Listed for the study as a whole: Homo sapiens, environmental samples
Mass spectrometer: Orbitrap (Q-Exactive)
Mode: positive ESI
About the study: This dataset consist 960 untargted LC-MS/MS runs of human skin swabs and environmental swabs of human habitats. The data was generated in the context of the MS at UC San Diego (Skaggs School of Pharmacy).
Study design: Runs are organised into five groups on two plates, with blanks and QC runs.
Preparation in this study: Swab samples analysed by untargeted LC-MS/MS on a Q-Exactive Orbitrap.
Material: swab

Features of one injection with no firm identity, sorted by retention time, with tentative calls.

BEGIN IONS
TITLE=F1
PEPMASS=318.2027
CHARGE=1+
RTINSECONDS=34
75.0559 47 C2H7N2O+
85.0289 112 C4H5O2+
86.0969 999 C5H12N+
87.1002 60
88.0398 45 C3H6NO2+
102.0554 59 C4H8NO2+
109.0287 192 C6H5O2+
111.0444 47 C6H7O2+
125.0235 68 C6H5O3+ (loss of C8H23N3O2)
130.0500 58 C5H8NO3+ (loss of C9H20N2O2)
141.0545 380 C7H9O3+ (loss of C7H19N3O2)
143.1178 388 C7H15N2O+ (loss of C7H13NO4)
148.0604 162 C5H10NO4+ (loss of C9H18N2O)
157.0495 146 C7H9O4+ (loss of C7H19N3O)
157.1335 217 C8H17N2O+ (loss of C6H11NO4)
171.1127 65 C8H15N2O2+ (loss of C6H13NO3)
173.1283 154 C8H17N2O2+ (loss of C6H11NO3)
185.1288 81 C9H17N2O2+ (loss of C5H11NO3)
185.1647 423 C10H21N2O+ (loss of C4H7NO4)
186.1682 54
201.1233 68 C9H17N2O3+ (loss of C5H11NO2)
213.1595 167 C11H21N2O2+ (loss of C3H7NO3)
END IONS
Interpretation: Likely formula C14H27N3O5 ([M+H]+, ion C14H28N3O5+).
Possible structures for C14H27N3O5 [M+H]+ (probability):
Ile-Ser-Val, CCC(C)C(N)C(=O)NC(CO)C(=O)NC(C(=O)O)C(C)C: 8%
Leu-Val-Ser, CC(C)CC(N)C(=O)NC(C(=O)NC(CO)C(=O)O)C(C)C: 7%
Val-Leu-Ser, CC(C)CC(NC(=O)C(N)C(C)C)C(=O)NC(CO)C(=O)O: 7%
Val-Ile-Ser, CCC(C)C(NC(=O)C(N)C(C)C)C(=O)NC(CO)C(=O)O: 7%
Leu-Ser-Val, CC(C)CC(N)C(=O)NC(CO)C(=O)NC(C(=O)O)C(C)C: 5%
not listed: 66%

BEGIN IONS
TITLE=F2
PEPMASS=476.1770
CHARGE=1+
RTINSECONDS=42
85.0291 128 C4H5O2+
86.0977 102
99.0453 31
103.0403 67
106.0654 185 C7H8N+
108.0812 185 C7H10N+
116.0719 68
123.0686 29
124.0758 108 C7H10NO+
127.0392 193 C6H7O3+
134.0599 140 C8H8NO+
136.0759 130 C8H10NO+
145.0512 35
152.0705 934 C8H10NO2+
153.0762 73
158.0935 31
170.0811 685 C8H12NO3+
171.0856 32
175.1188 761
458.1643 173
459.1765 66
476.1760 999 precursor
END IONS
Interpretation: [M+H]+ of C20H29NO12; a weak lead is Cc1ncc(COC2OC(COC(=O)CC(C)(O)CC(=O)O)C(O)C(O)C2O)c(CO)c1O or something close to it.
Possible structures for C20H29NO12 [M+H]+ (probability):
Cc1ncc(COC2OC(COC(=O)CC(C)(O)CC(=O)O)C(O)C(O)C2O)c(CO)c1O: 23%
not listed: 77%

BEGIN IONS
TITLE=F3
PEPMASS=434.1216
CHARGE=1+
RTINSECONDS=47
76.0223 342 C2H6NS+
84.0449 230 C4H6NO+
86.0969 388 C5H12N+
111.0445 288 C6H7O2+
127.0389 349 C6H7O3+
130.0499 224 C5H8NO3+
162.0217 518 C5H8NO3S+
179.0482 539 C5H11N2O3S+
184.0427 630 C8H10NO2S+
185.0291 209 C4H9O8+
186.0583 400 C8H12NO2S+
202.0562 207 C4H12NO8+
231.0436 377 C8H11N2O4S+
233.0591 163 C8H13N2O4S+
271.0744 227 C11H15N2O4S+ (loss of C5H9NO5)
272.0645 351 C10H12N2O7+•
287.0692 999 C11H15N2O5S+ (loss of C5H9NO4)
288.0725 216
289.0854 954 C11H17N2O5S+ (loss of C5H7NO4)
305.0796 298 C11H17N2O6S+ (loss of C5H7NO3)
353.0912 443 C13H21O9S+ (loss of C3H3N3)
361.1127 177 C13H19N3O9+•
END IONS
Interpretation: Tentative composition C16H24N3O9S+. A better scan would help confirm this.

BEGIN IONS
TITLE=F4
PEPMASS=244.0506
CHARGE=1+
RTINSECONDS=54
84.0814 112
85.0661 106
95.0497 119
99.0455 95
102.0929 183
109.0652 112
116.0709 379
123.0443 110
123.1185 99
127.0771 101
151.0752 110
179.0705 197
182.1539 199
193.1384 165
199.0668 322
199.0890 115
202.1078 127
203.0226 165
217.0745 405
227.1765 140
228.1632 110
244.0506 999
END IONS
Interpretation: Small ions: 116.0709 C5H10NO2+, 109.0652 C7H9O+, 95.0497 C6H7O+, 84.0814 C5H10N+. Commonly read as 84.0814 (lysine or pipecolate immonium), though other structures fit.

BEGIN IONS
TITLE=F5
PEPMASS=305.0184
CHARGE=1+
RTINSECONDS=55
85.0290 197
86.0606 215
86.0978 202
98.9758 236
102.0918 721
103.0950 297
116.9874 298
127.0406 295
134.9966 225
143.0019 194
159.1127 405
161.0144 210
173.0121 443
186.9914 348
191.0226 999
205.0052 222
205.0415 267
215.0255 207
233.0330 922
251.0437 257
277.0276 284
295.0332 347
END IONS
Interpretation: Likely metal adduct ion.

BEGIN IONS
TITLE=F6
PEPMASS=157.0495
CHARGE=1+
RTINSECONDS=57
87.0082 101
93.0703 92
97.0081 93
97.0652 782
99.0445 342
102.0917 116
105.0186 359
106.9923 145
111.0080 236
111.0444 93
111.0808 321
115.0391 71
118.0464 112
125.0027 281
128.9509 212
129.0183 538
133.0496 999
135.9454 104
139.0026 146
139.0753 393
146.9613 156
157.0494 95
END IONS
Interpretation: The ion is C7H9O4+.

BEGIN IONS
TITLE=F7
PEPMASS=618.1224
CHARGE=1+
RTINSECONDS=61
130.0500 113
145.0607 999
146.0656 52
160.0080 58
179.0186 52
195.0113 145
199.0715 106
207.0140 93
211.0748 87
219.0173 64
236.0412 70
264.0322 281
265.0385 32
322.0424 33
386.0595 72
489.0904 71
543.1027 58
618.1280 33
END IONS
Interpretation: Small ions: 145.0607 C5H9N2O3+, 130.0500 C5H8NO3+.

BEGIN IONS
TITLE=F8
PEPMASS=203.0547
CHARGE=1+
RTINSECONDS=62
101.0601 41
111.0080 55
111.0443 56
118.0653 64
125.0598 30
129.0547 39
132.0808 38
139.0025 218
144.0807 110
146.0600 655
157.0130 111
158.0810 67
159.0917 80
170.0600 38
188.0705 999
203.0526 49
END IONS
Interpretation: The ion is C8H11O6+. A better scan would help confirm this. Some main peaks are unassigned, so the spectrum may be mixed.
